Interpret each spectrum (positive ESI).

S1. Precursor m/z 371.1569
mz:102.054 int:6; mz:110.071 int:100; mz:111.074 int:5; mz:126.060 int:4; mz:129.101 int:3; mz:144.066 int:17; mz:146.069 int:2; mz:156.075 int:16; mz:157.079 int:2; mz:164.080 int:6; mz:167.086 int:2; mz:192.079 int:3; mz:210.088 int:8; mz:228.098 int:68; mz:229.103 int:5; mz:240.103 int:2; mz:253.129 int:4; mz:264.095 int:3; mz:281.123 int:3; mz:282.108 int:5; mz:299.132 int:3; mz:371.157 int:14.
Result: Ion formula probably C14H27O11+. This ion alone may not settle the call. Some main peaks are unassigned, so the spectrum may be mixed. Observed at 0.5 min.

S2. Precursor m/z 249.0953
mz:85.030 int:5; mz:112.037 int:5 [C3H7NNaO2+]; mz:112.894 int:5; mz:114.894 int:3; mz:118.086 int:100 [C5H12NO2+]; mz:132.049 int:3; mz:132.077 int:23; mz:134.015 int:3; mz:136.047 int:24; mz:140.067 int:14 [C5H11NNaO2+]; mz:173.030 int:3; mz:178.057 int:5; mz:191.037 int:12; mz:232.068 int:6 [C9H11N3NaO3+ (loss of NH3)]; mz:249.095 int:5 [C9H14N4NaO3+ (precursor)].
Result: [M+Na]+ of C9H14N4O3, probably Carnosine, NCCC(=O)NC(Cc1cnc[nH]1)C(=O)O. This ion alone may not settle the call. Observed at 0.2 min.

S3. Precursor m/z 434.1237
mz:76.023 int:6; mz:110.074 int:7; mz:116.016 int:17 [C4H6NOS+]; mz:127.039 int:100 [C6H7O3+]; mz:128.043 int:13; mz:129.104 int:12; mz:130.050 int:12 [C5H8NO3+]; mz:137.045 int:88; mz:138.050 int:8; mz:142.031 int:11; mz:144.011 int:19 [C5H6NO2S+]; mz:156.075 int:7; mz:162.021 int:77 [C5H8NO3S+]; mz:170.032 int:7; mz:179.047 int:70; mz:180.052 int:5; mz:181.046 int:5 [C4H9N2O6+]; mz:187.054 int:18; mz:210.085 int:6; mz:233.061 int:57; mz:245.060 int:9 [C9H13N2O4S+]; mz:308.093 int:20.
Result: Likely formula C16H23N3O9S ([M+H]+, ion C16H24N3O9S+). Class: Carboxylic acids and derivatives. Observed at 0.5 min.

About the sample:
Source given for the study: food metagenome
Acquired on: maXis
Material: food and beverage
Method: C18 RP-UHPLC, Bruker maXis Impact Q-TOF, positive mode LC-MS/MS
Extract: ethanol
Dataset: Global Foodomics dataset 3500
Keywords: food
Repository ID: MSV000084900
